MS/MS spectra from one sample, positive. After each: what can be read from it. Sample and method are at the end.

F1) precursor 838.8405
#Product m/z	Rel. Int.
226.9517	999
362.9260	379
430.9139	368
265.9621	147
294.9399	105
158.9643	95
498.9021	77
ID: Reads as salt cluster ion (C12H8O20F6Na11+). Confidence 0.89. Retention 11.9 min.

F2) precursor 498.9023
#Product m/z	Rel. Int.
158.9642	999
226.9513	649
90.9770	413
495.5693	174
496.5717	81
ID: Reads as salt cluster ion (C7H3O10F6Na6+). Confidence 0.96. Retention 11.8 min.

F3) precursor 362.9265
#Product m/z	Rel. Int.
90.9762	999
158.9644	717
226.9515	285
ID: Reads as inorganic or metal-containing ion. Confidence 0.80. Retention 12.0 min.

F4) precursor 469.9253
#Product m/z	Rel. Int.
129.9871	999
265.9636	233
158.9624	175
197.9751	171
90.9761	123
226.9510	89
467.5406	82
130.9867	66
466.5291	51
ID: Reads as inorganic or metal-containing ion. Confidence 0.80. Retention 11.9 min.

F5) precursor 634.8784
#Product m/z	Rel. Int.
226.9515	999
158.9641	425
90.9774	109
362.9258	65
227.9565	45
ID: Reads as inorganic or metal-containing ion. Confidence 0.80. Retention 11.7 min.

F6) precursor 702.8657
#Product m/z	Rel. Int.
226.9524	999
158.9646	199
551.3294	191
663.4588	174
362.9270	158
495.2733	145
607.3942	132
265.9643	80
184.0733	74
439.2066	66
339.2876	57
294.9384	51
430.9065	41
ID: Reads as salt cluster ion (C10O10F15Na6+). Confidence 0.64. Retention 11.4 min.

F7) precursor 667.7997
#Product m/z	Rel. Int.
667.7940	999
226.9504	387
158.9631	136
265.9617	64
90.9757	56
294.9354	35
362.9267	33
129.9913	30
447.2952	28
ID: Reads as inorganic or metal-containing ion. Confidence 0.80. Retention 11.2 min.

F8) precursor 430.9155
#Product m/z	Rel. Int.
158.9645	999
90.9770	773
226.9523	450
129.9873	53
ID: Reads as salt cluster ion (C6H6O12Na7+). Confidence 0.84. Retention 11.6 min.

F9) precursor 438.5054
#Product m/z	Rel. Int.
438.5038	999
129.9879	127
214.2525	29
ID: Ion formula probably C30H64N+. Retention 11.7 min.

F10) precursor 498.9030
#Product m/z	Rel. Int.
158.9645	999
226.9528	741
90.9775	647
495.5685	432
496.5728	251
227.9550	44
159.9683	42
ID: Reads as salt cluster ion (C7H3O10F6Na6+). Confidence 0.96. Retention 11.2 min.

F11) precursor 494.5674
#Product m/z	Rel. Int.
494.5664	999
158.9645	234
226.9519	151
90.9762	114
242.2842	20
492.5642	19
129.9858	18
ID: Reads as inorganic or metal-containing ion. This scan alone may not settle the call. Confidence 0.73. Retention 11.6 min.

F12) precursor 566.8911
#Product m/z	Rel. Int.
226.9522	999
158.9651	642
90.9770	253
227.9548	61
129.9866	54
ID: Reads as inorganic or metal-containing ion. Confidence 0.80. Retention 11.2 min.

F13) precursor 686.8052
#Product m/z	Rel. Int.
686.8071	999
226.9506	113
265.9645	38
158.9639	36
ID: Reads as inorganic or metal-containing ion. Confidence 0.80. Retention 11.6 min.

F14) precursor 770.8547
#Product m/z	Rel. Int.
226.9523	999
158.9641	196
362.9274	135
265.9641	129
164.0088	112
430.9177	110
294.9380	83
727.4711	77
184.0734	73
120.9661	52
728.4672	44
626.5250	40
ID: Reads as salt cluster ion (C11H7O18F6Na10+). Confidence 0.90. Retention 11.2 min.

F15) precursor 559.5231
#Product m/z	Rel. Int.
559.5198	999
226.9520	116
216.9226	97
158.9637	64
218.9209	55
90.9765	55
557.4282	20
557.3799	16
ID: Reads as inorganic or metal-containing ion. Confidence 0.80. Retention 11.4 min.

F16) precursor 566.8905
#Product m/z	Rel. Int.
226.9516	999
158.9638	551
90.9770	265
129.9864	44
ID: Reads as inorganic or metal-containing ion. Confidence 0.80. Retention 11.7 min.

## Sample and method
Source: Mus musculus
Instrument: impact
Preparation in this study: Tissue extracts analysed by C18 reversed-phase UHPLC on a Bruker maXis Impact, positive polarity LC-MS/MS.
Run details: material: cervix; method: C18 RP-UHPLC positive maXis Impact
Tags: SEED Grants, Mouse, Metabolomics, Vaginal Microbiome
